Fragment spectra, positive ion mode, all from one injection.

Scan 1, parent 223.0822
x=223.0825 y=37 [C9H19O2S2+ precursor]
x=200.9722 y=15
x=159.0841 y=66 [C8H15OS+ (loss of CH4OS)]
x=155.9747 y=18
x=145.0684 y=100 [C7H13OS+ (loss of C2H6OS)]
x=131.0528 y=54 [C6H11OS+ (loss of C3H8OS)]
x=127.0576 y=14 [C7H11S+ (loss of C2H8O2S)]
x=95.0856 y=12 [C7H11+]
x=81.0701 y=53 [C6H9+]
x=73.0287 y=15 [C3H5O2+]
Interpretation: Tentative composition C9H19O2S2+. (p = 0.54). Elutes at 1.0 min.

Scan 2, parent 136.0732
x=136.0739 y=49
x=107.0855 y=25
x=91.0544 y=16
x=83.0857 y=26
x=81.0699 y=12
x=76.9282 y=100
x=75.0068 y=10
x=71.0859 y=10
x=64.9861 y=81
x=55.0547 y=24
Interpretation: The ion is C6H11NNaO+. This ion alone may not settle the call. Elutes at 1.0 min.

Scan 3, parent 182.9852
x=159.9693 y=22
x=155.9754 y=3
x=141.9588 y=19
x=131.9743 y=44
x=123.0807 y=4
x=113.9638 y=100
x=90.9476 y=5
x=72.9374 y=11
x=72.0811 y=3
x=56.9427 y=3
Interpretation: Reads as inorganic or metal-containing ion. (p = 0.80). Elutes at 0.9 min.

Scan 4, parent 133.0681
x=133.0682 y=100 [C6H13OS+ precursor]
x=83.0857 y=20 [C6H11+ (loss of H2OS)]
x=81.0701 y=7 [C6H9+ (loss of H4OS)]
x=77.0058 y=4 [C2H5OS+ (loss of C4H8)]
x=74.9312 y=6
x=73.0109 y=6 [C3H5S+ (loss of C3H8O)]
x=71.0858 y=7 [C5H11+ (loss of CH2OS)]
x=62.9903 y=52 [CH3OS+ (loss of C5H10)]
x=58.9954 y=1
x=55.0547 y=14 [C4H7+ (loss of C2H6OS)]
Interpretation: Likely formula C6H12OS ([M+H]+, ion C6H13OS+). (p = 0.87). Elutes at 1.0 min.
Structure candidates for C6H12OS [M+H]+, most likely first: 1-sulfinylhexane, CCCCCC=S=O (0.37); 3-methyl-1-sulfinylpentane, CCC(C)CC=S=O (0.14); none of these (0.49)

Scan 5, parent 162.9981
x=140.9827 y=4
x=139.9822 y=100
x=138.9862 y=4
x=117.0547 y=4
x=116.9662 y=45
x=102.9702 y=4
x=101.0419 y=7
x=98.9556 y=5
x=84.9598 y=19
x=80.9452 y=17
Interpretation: Reads as inorganic or metal-containing ion. (p = 0.80). Elutes at 1.1 min.

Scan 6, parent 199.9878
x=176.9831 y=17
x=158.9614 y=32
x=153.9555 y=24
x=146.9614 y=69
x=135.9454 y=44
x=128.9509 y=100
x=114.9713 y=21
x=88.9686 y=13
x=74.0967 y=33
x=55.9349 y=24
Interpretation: Reads as inorganic or metal-containing ion. (p = 0.80). Elutes at 1.1 min.

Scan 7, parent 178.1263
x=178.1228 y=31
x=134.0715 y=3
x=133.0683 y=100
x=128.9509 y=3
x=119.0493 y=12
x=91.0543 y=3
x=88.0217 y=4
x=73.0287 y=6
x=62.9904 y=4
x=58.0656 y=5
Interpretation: Neutral losses: C2H7N to 133.0683. Formula candidates: C8H20NOS+ (score 0.46, explains 56%). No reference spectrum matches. Elutes at 1.0 min.

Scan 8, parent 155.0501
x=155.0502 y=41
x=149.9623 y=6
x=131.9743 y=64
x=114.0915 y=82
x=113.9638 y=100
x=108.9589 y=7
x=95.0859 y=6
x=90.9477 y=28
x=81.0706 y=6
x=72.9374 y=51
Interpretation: The ion is C6H12NaOS+. This ion alone may not settle the call. Some main peaks are unassigned, so the spectrum may be mixed. Elutes at 1.0 min.

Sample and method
Source given for the study: environmental samples
MS platform: Q Exactive
Preparation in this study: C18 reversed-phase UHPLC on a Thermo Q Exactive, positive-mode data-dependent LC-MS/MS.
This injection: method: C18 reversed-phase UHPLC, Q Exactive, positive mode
Project: EMP 500 Metabolomics
